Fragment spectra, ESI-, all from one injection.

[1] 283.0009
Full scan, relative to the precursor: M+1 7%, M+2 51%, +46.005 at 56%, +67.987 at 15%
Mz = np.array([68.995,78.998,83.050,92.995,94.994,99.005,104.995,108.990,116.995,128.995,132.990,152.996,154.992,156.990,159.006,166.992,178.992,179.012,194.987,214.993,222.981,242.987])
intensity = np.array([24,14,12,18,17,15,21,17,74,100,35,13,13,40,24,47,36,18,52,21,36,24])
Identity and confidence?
No formula scored well. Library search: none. Eluted at 8.5 min. Energy setting: 35.

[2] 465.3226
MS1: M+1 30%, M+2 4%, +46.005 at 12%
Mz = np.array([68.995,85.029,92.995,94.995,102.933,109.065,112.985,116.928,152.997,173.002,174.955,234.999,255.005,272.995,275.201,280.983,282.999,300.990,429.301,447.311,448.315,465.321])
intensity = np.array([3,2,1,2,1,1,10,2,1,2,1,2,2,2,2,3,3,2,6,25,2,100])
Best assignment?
Composition C27H45O6-; not identified further. Eluted at 8.5 min. Energy setting: 35.

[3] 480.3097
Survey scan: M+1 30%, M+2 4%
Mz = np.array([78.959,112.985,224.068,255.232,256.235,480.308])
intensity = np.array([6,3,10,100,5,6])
label = ["O3P-","","C7H15NO5P-","C16H31O2-","","precursor"]
Annotation?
C23H47NO7P-; most likely C23H48NO7P as [M-H]-. No structure assigned. Likely class: Glycerophospholipids. Confidence 0.99. Eluted at 8.6 min. Energy setting: 35.
Ranked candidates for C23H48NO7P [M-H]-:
  CCCCCCCCCCCCCCCC(=O)OCC(O)COP(=O)(O)OCCN(C)C (0.30)
  other (0.70)

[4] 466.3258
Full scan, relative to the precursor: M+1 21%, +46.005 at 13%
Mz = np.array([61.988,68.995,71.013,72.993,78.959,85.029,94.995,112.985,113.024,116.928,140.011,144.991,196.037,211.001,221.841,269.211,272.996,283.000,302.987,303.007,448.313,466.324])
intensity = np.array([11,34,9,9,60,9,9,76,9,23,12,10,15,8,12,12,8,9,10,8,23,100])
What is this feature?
Composition C27H45O6-; not identified further. The selected precursor is its M+1 isotope peak. Eluted at 8.6 min. Energy setting: 35.

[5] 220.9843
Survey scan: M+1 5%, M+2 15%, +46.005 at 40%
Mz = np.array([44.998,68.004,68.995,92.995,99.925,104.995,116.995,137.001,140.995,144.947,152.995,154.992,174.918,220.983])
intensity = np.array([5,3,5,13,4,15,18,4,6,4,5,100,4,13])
label = ["","","CF3-","C3F3-","","C4F3-","C5F3-","","","","","C5F5- loss of CF2O","","precursor"]
Identity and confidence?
Best ion formula, uncertain: C6F7O-. Another ion of the same compound would help confirm this. Confidence 0.85. Eluted at 8.6 min. Energy setting: 35.

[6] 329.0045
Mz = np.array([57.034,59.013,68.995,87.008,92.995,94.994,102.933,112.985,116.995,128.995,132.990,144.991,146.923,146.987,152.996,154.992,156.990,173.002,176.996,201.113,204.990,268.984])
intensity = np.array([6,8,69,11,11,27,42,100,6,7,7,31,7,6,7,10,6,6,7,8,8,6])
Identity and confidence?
No formula scored well. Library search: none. The spectrum may be mixed. Eluted at 8.6 min. Energy setting: 35.

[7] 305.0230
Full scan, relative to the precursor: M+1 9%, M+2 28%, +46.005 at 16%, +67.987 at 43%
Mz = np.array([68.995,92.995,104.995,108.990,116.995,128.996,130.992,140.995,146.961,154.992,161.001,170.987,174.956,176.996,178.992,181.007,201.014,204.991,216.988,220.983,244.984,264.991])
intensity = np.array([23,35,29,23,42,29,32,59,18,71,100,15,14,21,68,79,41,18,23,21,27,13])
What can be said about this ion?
Reads as salt cluster ion (C8H12O8Na3-). A better scan would help confirm this. Confidence 0.94. Eluted at 8.6 min. Energy setting: 35.

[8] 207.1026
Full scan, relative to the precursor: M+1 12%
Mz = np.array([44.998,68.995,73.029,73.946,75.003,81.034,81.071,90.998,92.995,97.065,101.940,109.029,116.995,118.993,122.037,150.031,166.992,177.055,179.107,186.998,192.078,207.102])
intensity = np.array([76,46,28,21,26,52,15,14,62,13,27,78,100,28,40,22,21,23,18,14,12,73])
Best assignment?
C12H15O3-; most likely C12H16O3 as [M-H]-. No structure assigned. Eluted at 8.6 min. Energy setting: 35.

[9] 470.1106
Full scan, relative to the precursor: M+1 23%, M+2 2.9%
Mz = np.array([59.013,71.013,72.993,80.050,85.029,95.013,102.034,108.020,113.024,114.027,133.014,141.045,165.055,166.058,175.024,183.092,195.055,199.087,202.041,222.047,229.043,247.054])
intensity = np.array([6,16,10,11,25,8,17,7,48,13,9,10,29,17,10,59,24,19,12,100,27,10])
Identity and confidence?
No formula scored well. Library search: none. Eluted at 8.6 min. Energy setting: 35.

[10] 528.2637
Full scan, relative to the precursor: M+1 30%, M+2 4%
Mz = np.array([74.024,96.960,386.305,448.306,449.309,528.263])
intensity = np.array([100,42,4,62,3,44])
label = ["C2H4NO2-","HO4S-","","","","precursor"]
What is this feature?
[M-H]- of C26H43NO8S; a weak lead is CC(CCC(=O)NCC(=O)O)C1CCC2C3C(O)CC4CC(OS(=O)(=O)O)CCC4(C)C3CCC12C or something close to it. Likely class: Steroids and steroid derivatives. Confidence 0.51. Eluted at 8.6 min. Energy setting: 35.
Ranked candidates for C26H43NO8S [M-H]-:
  CC(CCC(=O)NCC(=O)O)C1CCC2C3C(O)CC4CC(OS(=O)(=O)O)CCC4(C)C3CCC12C (0.25)
  glycochenodeoxycholic acid 7-sulfate, CC(CCC(=O)NCC(=O)O)C1CCC2C3C(OS(=O)(=O)O)CC4CC(O)CCC4(C)C3CCC12C (0.12)
  glycodeoxycholic acid 3-sulfate, CC(CCC(=O)NCC(=O)O)C1CCC2C3CCC4CC(OS(=O)(=O)O)CCC4(C)C3CC(O)C12C (0.05)
  other (0.58)

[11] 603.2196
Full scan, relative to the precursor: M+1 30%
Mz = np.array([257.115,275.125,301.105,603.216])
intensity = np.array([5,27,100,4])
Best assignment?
The ion at 301.105 would be the monomer if this is a proton-bound dimer. Formula candidates: C20H45O16P2- (score 0.47, explains 100%); C27H40O13P- (score 0.30, explains 100%). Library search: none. Eluted at 8.6 min. Energy setting: 35.

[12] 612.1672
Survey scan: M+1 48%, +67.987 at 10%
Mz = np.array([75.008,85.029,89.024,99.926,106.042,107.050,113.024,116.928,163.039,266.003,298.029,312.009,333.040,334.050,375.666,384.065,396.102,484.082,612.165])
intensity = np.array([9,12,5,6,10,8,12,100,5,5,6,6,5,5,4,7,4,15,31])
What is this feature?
No formula scored well. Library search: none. Eluted at 8.6 min. Energy setting: 35.

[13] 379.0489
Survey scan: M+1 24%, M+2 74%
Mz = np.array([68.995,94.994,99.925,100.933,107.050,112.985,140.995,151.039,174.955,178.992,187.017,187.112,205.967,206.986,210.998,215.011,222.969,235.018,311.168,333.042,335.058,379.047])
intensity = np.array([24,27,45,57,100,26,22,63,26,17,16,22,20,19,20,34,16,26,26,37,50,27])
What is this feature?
Precursor loses CO2 to 335.058, CH2O2 to 333.042. No formula scored well. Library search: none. Eluted at 8.6 min. Energy setting: 35.

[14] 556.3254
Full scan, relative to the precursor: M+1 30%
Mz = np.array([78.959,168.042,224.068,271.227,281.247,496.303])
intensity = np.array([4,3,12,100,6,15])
label = ["","","C7H15NO5P-","C16H31O3-","C18H33O2-","C23H47NO8P- loss of C2H4O2"]
What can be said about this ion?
Tentatively the lipid LPC 16:0;O (C24H50NO8P, [M+HCOO]-). Confidence 0.83. Eluted at 8.7 min. Energy setting: 35.

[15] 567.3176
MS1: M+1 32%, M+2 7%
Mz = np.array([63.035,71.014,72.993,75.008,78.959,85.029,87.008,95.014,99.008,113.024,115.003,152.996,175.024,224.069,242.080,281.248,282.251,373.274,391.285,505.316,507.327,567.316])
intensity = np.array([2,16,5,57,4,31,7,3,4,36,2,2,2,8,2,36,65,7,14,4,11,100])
label = ["","C3H3O2-","C2HO3-","C2H3O3-","","C4H5O2-","C3H3O3-","C5H3O2-","C4H3O3-","C5H5O3-","","","","C11H12O5-•","","C18H33O2-","","C24H37O3-","","C29H45O7- loss of CH2O3","","precursor"]
Best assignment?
C30H47O10-; most likely C30H48O10 as [M-H]-. No structure assigned. Likely class: Steroids and steroid derivatives. Confidence 0.93. Eluted at 8.7 min. Energy setting: 35.
Ranked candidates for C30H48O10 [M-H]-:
  CC(CCC(=O)O)C1CCC2C3C(O)CC4CC(OC5OC(C(=O)O)C(O)C(O)C5O)CCC4(C)C3CCC12C (0.10)
  hyodeoxycholate 6-O-(beta-glucuronate), CC(CCC(=O)O)C1CCC2C3CC(OC4OC(C(=O)O)C(O)C(O)C4O)C4CC(O)CCC4(C)C3CCC12C (0.07)
  deoxycholic acid 3-glucuronide, CC(CCC(=O)O)C1CCC2C3CCC4CC(OC5OC(C(=O)O)C(O)C(O)C5O)CCC4(C)C3CC(O)C12C (0.03)
  other (0.80)

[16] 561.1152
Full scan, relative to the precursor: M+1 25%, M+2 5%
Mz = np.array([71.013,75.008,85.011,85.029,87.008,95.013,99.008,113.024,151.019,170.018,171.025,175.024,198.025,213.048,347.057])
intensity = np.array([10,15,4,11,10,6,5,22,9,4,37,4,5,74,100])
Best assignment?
No formula scored well. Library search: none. Eluted at 8.7 min. Energy setting: 35.

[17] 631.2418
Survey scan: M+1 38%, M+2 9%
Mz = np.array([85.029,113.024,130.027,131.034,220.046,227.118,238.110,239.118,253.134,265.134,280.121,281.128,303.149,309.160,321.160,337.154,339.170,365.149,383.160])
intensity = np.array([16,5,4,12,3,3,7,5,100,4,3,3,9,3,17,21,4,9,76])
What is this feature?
No formula scored well. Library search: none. Eluted at 8.7 min. Energy setting: 35.

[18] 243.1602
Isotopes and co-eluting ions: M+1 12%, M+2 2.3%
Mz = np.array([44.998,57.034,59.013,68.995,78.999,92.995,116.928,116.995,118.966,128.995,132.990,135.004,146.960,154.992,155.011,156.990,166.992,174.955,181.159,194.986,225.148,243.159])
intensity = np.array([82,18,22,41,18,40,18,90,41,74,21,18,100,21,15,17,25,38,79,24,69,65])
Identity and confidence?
C13H23O4-; most likely C13H24O4 as [M-H]-. No structure assigned. Some main peaks are unassigned, so the spectrum may be mixed. Eluted at 8.7 min. Energy setting: 35.

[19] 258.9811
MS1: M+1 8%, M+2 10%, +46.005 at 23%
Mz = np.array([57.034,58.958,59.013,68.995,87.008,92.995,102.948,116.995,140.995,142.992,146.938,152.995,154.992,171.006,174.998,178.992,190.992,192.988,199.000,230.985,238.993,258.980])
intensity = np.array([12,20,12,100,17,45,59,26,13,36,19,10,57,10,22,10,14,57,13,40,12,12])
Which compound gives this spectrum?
Precursor loses CO to 230.985. No formula scored well. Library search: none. Eluted at 8.7 min. Energy setting: 35.

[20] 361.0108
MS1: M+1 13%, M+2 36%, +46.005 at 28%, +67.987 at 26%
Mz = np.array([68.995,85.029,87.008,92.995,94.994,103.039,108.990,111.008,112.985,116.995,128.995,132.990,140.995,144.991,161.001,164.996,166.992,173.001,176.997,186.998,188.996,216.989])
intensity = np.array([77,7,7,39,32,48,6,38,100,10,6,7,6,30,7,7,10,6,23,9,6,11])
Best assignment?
No formula scored well. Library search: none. Eluted at 8.7 min. Energy setting: 35.

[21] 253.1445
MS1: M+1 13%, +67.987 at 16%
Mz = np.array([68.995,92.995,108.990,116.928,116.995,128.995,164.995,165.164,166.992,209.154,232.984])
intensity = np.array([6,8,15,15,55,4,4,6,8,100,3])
label = ["","","","","","","","C12H21- loss of C2O4","","C13H21O2- loss of CO2",""]
What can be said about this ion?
[M-H]- of C14H22O4; best candidate, uncertain: C=C1C(=O)OC(CCCCCCCC)C1C(=O)O. Confidence 0.68. Eluted at 8.7 min. Energy setting: 35.
Ranked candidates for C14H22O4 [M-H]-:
  C=C1C(=O)OC(CCCCCCCC)C1C(=O)O (0.68)
  other (0.32)

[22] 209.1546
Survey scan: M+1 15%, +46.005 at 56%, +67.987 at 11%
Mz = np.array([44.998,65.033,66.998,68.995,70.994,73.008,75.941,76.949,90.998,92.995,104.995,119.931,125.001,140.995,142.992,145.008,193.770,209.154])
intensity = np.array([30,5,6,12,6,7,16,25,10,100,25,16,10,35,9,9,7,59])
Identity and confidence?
Composition C13H21O2-; not identified further. Another ion of the same compound would help confirm this. Some main peaks are unassigned, so the spectrum may be mixed. Eluted at 8.7 min. Energy setting: 35.

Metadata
Sample origin: Homo sapiens
Mass spectrometer: Thermo Orbitrap Fusion Lumos Tribrid
Preparation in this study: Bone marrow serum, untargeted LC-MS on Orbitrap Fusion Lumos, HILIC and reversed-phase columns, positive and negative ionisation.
Method: reversed-phase negative
Treatment: CD19 CAR T cell therapy
Clinical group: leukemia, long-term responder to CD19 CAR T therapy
Material: bone marrow serum
Time: day 28 after CAR T infusion
Dataset: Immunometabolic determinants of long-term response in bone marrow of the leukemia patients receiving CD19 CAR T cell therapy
